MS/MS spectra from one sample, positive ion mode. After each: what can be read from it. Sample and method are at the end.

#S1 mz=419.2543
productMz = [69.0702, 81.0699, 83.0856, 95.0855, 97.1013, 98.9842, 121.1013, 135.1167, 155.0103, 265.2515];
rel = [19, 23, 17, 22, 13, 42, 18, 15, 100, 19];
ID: Fragment formulas: 155.0103 C3H8O5P+, 98.9842 H4O4P+, 95.0855 C7H11+, 81.0699 C6H9+. [M+H]+ of C21H39O6P; a weak lead is CPA(18:1(9Z)/0:0), CCCCCCCCC=CCCCCCCCC(=O)OCC1COP(=O)(O)O1 or something close to it. Likely class: Glycerophospholipids. Estimated probability 0.50. RT = 416 s

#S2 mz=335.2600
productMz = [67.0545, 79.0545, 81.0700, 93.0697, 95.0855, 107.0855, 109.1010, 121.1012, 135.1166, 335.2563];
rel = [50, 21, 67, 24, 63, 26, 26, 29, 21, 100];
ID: Low-mass fragments fit 121.1012 C9H13+, 109.1010 C8H13+, 107.0855 C8H11+, 95.0855 C7H11+, 93.0697 C7H9+, 81.0700 C6H9+, 79.0545 C6H7+, 67.0545 C5H7+. Formula candidates: C18H39O3S+ (score 0.11, explains 83%). RT = 416 s

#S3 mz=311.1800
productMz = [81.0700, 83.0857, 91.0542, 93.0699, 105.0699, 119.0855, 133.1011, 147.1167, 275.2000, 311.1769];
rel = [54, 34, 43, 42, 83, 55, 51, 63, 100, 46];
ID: Low-mass fragments fit 147.1167 C11H15+, 133.1011 C10H13+, 119.0855 C9H11+, 105.0699 C8H9+, 93.0699 C7H9+, 91.0542 C7H7+, 83.0857 C6H11+, 81.0700 C6H9+. Often a marker: 91.0542 (benzyl or tropylium); isomers are possible. RT = 418 s

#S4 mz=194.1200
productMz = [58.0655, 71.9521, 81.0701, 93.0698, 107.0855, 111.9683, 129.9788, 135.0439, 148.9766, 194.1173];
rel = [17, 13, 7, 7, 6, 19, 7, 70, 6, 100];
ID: Main product ions: 135.0439 C8H7O2+, 81.0701 C6H9+, 58.0655 C3H8N+. Likely formula C11H15NO2 ([M+H]+, ion C11H16NO2+). Estimated probability 0.82. RT = 419 s

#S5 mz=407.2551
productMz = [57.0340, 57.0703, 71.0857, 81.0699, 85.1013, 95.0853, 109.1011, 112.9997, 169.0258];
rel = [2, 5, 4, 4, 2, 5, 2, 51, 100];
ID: Likely formula C20H39O6P ([M+H]+, ion C20H40O6P+). Likely class: Glycerophospholipids. Estimated probability 0.81. RT = 419 s.
Chance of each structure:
- CCCCCCCCCCCCCCCC(=O)OCC1COP(=O)(OC)O1 as [M+H]+ (in silico): 0.16
- CCCCCCCCCCCCCCCC(=O)OCC(O)COP(=O)(O)OC as [M+H-H2O]+: 0.09
- other: 0.75

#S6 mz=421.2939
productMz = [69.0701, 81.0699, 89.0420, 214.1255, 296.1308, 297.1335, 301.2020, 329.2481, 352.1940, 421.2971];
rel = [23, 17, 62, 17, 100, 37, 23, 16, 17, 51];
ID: Best ion formula, uncertain: C25H41O5+. This scan alone may not settle the call. Much of the strong signal is not assigned to this ion. RT = 421 s

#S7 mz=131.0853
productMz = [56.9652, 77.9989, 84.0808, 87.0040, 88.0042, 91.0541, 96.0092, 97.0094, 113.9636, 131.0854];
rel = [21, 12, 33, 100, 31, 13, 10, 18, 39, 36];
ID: Low-mass fragments fit 91.0541 C7H7+. RT = 421 s

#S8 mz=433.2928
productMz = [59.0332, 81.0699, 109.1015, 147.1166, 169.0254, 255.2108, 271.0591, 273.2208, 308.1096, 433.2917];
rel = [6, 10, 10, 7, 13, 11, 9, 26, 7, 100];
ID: Low-mass fragments fit 147.1166 C11H15+, 109.1015 C8H13+, 81.0699 C6H9+. Formula candidates: C24H42NaO5+ (score 0.17, explains 59%). RT = 423 s

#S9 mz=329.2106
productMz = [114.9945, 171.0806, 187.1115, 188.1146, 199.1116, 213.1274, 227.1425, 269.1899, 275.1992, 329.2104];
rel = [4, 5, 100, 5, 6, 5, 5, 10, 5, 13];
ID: Precursor loses C2H4O2 to 269.1899. [M+H]+ of C21H28O3; a weak lead is methyl 7-oxodehydroabietate, COC(=O)C1(C)CCCC2(C)c3ccc(C(C)C)cc3C(=O)CC12 or something close to it. Likely class: Prenol lipids. Estimated probability 0.50. RT = 424 s.
Chance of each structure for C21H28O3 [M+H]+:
- methyl 7-oxodehydroabietate, COC(=O)C1(C)CCCC2(C)c3ccc(C(C)C)cc3C(=O)CC12: 0.36
- COC(=O)C1(C)CCCC2(C)c3cc(O)c(C(C)C)cc3C=CC12: 0.06
- C=C(C)c1cc(O)cc2c1CCC1C(C)(C(=O)OC)CCCC21C: 0.05
- other: 0.53

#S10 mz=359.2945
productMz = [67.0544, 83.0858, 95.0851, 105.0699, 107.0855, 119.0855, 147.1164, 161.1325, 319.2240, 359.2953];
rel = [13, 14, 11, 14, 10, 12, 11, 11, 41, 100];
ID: Best ion formula, uncertain: C24H39O2+. This ion alone may not settle the call. Estimated probability 0.85. RT = 425 s

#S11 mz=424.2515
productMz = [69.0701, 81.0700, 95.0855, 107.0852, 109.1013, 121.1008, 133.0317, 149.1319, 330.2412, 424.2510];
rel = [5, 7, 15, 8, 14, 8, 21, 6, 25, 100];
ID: Main product ions: 133.0317 C5H9O2S+, 109.1013 C8H13+, 95.0855 C7H11+. Best ion formula, uncertain: C23H38NO4S+. Estimated probability 0.65. RT = 425 s.
Chance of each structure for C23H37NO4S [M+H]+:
- Clathrimide A, C=C1CCC2C(C)(C=CC=C(C)C)CCCC2(C)C1CC(=O)NCCS(=O)(=O)O: 0.10
- C=C(CCC(=O)O)NC(CSCC=C(C)CCC=C(C)CCC=C(C)C)C(=O)O: 0.08
- other: 0.82

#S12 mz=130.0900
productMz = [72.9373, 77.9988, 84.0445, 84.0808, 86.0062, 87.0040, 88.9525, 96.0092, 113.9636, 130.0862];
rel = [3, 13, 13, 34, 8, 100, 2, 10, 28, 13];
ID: Not annotated. RT = 426 s

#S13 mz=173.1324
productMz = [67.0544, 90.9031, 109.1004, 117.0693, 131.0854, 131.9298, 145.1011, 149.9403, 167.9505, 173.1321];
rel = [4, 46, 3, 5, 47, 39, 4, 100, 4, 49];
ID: Precursor loses C3H6 to 131.0854. Ion formula C13H17+; adduct and structure open. This scan alone may not settle the call. Much of the strong signal is not assigned to this ion. RT = 426 s

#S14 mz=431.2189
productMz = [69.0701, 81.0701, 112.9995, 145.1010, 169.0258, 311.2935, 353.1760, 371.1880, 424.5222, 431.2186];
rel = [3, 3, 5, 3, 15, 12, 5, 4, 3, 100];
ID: Best ion formula, uncertain: C26H32NaO4+. This ion alone may not settle the call. Estimated probability 0.72. RT = 427 s

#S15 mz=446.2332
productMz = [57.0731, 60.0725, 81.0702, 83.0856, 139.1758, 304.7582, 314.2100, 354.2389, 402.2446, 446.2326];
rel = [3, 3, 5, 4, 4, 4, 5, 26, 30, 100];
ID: Precursor loses CO2 to 402.2446. Best ion formula, uncertain: C23H37NNaO4S+. Estimated probability 0.70. RT = 428 s

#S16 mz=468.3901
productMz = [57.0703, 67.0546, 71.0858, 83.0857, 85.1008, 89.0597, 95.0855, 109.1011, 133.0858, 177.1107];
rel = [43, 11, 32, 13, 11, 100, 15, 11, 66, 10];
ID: [M+NH4]+ of C24H50O7; a weak lead is Hexaethylene glycol monododecyl ether, CCCCCCCCCCCCOCCOCCOCCOCCOCCOCCO or something close to it. Likely class: Organooxygen compounds. Estimated probability 0.54. RT = 429 s.
Chance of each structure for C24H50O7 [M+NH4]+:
- Hexaethylene glycol monododecyl ether, CCCCCCCCCCCCOCCOCCOCCOCCOCCOCCO: 0.54
- other: 0.46

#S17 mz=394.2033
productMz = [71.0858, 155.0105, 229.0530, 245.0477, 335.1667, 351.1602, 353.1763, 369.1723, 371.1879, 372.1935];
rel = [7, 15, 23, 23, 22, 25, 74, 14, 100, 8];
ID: Low-mass fragments fit 71.0858 C5H11+. RT = 434 s

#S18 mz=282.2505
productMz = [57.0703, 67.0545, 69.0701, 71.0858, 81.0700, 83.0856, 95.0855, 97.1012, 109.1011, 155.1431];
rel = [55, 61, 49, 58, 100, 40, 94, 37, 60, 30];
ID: Best ion formula, uncertain: C18H33O2+. The selected precursor is its M+1 isotope peak. Estimated probability 0.63. RT = 434 s

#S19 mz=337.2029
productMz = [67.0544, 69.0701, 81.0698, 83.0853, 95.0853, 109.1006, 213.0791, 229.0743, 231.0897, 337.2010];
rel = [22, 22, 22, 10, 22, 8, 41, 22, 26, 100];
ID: Low-mass fragments fit 109.1006 C8H13+, 95.0853 C7H11+, 83.0853 C6H11+, 81.0698 C6H9+, 69.0701 C5H9+, 67.0544 C5H7+. RT = 435 s

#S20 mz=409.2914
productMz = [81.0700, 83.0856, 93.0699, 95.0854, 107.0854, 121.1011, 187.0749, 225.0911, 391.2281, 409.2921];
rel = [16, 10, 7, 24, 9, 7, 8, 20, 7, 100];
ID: Tentatively the lipid MG 19:1;O (C22H42O5, [M+Na]+). This ion alone may not settle the call. Estimated probability 0.56. RT = 437 s

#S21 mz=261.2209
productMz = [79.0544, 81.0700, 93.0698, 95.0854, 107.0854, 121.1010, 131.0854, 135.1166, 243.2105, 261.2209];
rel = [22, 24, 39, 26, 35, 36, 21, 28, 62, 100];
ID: Precursor loses H2O to 243.2105. Tentatively the lipid FA 18:3 (C18H30O2, [M+H-H2O]+). Estimated probability 0.54. RT = 437 s

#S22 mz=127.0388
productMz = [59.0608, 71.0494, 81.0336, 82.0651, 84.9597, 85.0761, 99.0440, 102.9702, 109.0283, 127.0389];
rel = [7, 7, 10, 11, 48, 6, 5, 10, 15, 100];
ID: Precursor loses H2O to 109.0283, CH2O2 to 81.0336. Fragments: 109.0283 C6H5O2+, 81.0336 C5H5O+. Ion formula C6H7O3+; adduct and structure open. RT = 437 s

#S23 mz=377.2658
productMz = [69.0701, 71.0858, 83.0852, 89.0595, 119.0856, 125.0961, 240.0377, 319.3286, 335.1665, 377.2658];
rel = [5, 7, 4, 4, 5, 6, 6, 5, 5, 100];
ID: Tentatively the lipid MG 18:2 (C21H38O4, [M+Na]+). This ion alone may not settle the call. Estimated probability 0.54. RT = 440 s

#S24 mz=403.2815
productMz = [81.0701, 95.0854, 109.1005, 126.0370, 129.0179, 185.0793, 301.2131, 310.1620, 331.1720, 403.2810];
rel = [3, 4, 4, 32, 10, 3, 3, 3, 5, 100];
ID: Low-mass fragments fit 109.1005 C8H13+, 95.0854 C7H11+, 81.0701 C6H9+. RT = 441 s

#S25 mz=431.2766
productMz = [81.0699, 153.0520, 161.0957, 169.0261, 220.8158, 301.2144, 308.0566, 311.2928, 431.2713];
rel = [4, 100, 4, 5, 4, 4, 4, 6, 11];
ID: Best ion formula, uncertain: C24H40NaO5+. Estimated probability 0.75. RT = 441 s

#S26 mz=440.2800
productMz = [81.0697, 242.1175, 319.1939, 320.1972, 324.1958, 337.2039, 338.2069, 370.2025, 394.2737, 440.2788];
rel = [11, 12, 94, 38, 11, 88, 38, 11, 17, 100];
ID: Precursor loses CH2O2 to 394.2737. Formula candidates: C27H38NO4+ (score 0.89, explains 77%). Top candidate: [M+H]+ of C27H37NO4. Under C27H38NO4+: fragments: 394.2737 C26H36NO2+, 242.1175 C15H16NO2+, 81.0697 C6H9+. RT = 445 s

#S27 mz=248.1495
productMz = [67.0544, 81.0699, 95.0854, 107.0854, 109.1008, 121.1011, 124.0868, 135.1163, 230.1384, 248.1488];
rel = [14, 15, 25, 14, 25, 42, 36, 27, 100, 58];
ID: Precursor loses H2O to 230.1384. Likely formula C11H21NO5 ([M+H]+, ion C11H22NO5+). This scan alone may not settle the call. Estimated probability 0.75. RT = 445 s

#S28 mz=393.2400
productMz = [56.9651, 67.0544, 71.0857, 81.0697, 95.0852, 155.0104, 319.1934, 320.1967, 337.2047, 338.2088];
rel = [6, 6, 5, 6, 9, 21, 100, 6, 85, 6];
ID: Best ion formula, uncertain: C21H38KO4+. This ion alone may not settle the call. Much of the strong signal is not assigned to this ion. RT = 445 s

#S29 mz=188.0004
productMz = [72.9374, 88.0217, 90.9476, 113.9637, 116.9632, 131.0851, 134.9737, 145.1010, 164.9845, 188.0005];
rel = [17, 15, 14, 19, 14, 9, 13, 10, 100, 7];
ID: Reads as inorganic or metal-containing ion. Estimated probability 0.80. RT = 448 s

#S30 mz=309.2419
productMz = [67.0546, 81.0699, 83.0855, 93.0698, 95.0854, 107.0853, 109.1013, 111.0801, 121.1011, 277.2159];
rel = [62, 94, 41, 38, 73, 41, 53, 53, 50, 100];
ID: Precursor loses CH4O to 277.2159. Tentatively the lipid FA 18:3;O methyl ester (C19H32O3, [M+H]+). Estimated probability 0.62. RT = 448 s

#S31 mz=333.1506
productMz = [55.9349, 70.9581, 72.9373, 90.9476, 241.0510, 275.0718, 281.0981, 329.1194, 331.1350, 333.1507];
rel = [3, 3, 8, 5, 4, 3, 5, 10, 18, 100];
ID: No confident match or formula. RT = 449 s

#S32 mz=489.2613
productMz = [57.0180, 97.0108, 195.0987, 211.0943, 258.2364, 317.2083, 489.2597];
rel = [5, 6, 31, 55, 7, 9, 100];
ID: Best ion formula, uncertain: C29H38NaO5+. This ion alone may not settle the call. Estimated probability 0.73. RT = 452 s

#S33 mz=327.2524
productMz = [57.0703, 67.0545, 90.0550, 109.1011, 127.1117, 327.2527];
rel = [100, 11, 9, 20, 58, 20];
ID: Best ion formula, uncertain: C19H35O4+. RT = 452 s

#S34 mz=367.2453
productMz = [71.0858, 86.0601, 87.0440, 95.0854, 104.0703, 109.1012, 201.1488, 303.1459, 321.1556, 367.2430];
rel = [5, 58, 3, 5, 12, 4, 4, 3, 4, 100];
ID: Low-mass fragments fit 109.1012 C8H13+, 104.0703 C4H10NO2+, 95.0854 C7H11+, 87.0440 C4H7O2+, 86.0601 C4H8NO+, 71.0858 C5H11+. RT = 452 s

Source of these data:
Source given for the study: C57BL/6N
Acquired on: Q Exactive
Latitude and longitude as deposited: 42.06 N, 87.67 W
Extract: methanol-water (1:1)
Material: control food
Time: surgery
Method: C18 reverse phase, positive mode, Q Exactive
Title: ONR Primary - Stool
Tags: sleep, GNPS, ONR, Stool, Metabolomics
Accession: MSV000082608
